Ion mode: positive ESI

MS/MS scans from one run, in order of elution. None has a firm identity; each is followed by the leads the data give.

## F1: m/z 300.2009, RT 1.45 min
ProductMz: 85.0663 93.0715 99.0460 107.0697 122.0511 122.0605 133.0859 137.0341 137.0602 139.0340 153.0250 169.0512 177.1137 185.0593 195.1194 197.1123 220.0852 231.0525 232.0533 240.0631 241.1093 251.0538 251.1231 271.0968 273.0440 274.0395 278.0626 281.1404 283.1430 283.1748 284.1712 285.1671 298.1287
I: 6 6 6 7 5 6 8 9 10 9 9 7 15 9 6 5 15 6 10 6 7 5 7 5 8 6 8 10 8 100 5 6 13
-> [M+NH4]+ of C12H26O7; best candidate, uncertain: Hexaethylene glycol, OCCOCCOCCOCCOCCOCCO. A better scan would help confirm this.
Peak assignments: 284.1712 C11H26NO7+ (loss of CH4) | 283.1748 C12H27O7+ (loss of NH3) | 137.0602 C8H9O2+ | 133.0859 C6H13O3+ | 107.0697 C4H11O3+
Ranked candidates for C12H26O7 [M+NH4]+: Hexaethylene glycol, OCCOCCOCCOCCOCCOCCO, p=0.54 | not listed, p=0.46

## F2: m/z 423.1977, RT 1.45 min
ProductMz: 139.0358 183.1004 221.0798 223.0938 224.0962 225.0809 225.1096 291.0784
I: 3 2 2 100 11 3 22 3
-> Best ion formula, uncertain: C20H32NaO8+. A better scan would help confirm this.
Peak assignments: 225.1096 C10H18NaO4+ | 223.0938 C10H16NaO4+

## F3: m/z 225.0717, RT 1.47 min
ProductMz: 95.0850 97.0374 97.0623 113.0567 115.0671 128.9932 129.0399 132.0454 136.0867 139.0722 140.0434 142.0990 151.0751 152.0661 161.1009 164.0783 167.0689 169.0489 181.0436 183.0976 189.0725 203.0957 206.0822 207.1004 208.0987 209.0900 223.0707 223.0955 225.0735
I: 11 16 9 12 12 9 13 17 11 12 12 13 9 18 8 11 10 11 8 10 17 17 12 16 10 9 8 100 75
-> Neutral losses: C3H2O3 to 139.0722. Low-mass fragments fit 95.0850 C7H11+. Formula: undetermined. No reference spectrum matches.

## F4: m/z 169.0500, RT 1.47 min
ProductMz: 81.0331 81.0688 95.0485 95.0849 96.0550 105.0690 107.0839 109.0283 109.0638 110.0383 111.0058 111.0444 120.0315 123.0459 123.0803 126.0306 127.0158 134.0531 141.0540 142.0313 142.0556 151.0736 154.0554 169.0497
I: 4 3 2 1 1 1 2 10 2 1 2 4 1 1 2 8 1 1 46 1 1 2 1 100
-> Ion C8H9O4+, likely [M+H]+ of C8H8O4; structure open.
Peak assignments: 169.0497 precursor | 141.0540 C7H9O3+ (loss of CO) | 126.0306 C6H6O3+• | 111.0444 C6H7O2+ (loss of C2H2O2) | 109.0283 C6H5O2+ (loss of C2H4O2) | 81.0688 C6H9+ (loss of C2O4) | 81.0331 C5H5O+ (loss of C3H4O3)
Ranked candidates for C8H8O4 [M+H]+: 2,6-Dimethoxyquinone, COC1=CC(=O)C=C(OC)C1=O, p=0.30 | 2,5-Dimethoxy-1,4-benzoquinone, COC1=CC(=O)C(OC)=CC1=O, p=0.17 | 4,5-dimethoxycyclohexa-3,5-diene-1,2-dione, COC1=CC(=O)C(=O)C=C1OC, p=0.09 | 3,5-dimethoxycyclohexa-3,5-diene-1,2-dione, COC1=CC(=O)C(=O)C(OC)=C1, p=0.05 | not listed, p=0.39

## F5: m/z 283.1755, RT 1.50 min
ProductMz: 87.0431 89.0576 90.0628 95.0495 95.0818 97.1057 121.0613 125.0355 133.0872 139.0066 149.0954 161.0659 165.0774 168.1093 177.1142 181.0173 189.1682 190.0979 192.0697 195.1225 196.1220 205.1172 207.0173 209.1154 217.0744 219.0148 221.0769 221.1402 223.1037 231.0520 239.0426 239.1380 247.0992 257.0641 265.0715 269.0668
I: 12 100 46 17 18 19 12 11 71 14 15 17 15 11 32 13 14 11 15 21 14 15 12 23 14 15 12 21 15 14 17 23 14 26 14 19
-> Best ion formula, uncertain: C12H27O7+.

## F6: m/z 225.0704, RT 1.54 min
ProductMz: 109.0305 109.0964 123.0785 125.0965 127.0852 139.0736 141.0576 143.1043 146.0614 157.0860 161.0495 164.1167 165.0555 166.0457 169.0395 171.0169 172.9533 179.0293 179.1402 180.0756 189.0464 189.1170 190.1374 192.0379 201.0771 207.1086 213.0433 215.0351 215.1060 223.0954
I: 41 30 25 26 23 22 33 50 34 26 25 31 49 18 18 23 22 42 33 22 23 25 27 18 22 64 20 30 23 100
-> Neutral losses: C2H6O to 179.0293. Low-mass fragments fit 125.0965 C8H13O+. Formula: undetermined. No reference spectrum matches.

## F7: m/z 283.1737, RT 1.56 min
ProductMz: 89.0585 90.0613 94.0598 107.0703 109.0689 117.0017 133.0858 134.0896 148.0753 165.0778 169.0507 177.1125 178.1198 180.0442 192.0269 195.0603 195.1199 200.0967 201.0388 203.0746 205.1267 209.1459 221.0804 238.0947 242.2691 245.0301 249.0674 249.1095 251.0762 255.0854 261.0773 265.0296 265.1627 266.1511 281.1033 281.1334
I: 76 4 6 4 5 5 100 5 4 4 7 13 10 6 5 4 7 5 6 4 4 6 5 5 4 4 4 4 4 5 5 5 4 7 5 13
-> [M+H]+ of C12H26O7; best candidate, uncertain: Hexaethylene glycol, OCCOCCOCCOCCOCCOCCO. A better scan would help confirm this.
Peak assignments: 177.1125 C8H17O4+ | 133.0858 C6H13O3+ | 107.0703 C4H11O3+
Ranked candidates for C12H26O7 [M+H]+: Hexaethylene glycol, OCCOCCOCCOCCOCCOCCO, p=0.53 | not listed, p=0.47

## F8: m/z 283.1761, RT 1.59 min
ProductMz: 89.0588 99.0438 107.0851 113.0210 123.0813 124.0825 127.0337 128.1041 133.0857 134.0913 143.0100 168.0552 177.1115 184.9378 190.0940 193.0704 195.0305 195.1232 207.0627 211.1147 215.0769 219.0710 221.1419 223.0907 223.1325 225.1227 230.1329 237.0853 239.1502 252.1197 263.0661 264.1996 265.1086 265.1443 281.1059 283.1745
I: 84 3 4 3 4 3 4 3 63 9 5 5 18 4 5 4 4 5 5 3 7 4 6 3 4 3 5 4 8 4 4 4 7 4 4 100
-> [M+H]+ of C12H26O7; best candidate, uncertain: Hexaethylene glycol, OCCOCCOCCOCCOCCOCCO. A better scan would help confirm this.
Peak assignments: 283.1745 precursor | 195.1232 C8H19O5+ (loss of C4H8O2) | 177.1115 C8H17O4+ | 133.0857 C6H13O3+ | 107.0851 C8H11+ | 99.0438 C5H7O2+ | 89.0588 C4H9O2+
Ranked candidates for C12H26O7 [M+H]+: Hexaethylene glycol, OCCOCCOCCOCCOCCOCCO, p=0.54 | not listed, p=0.46
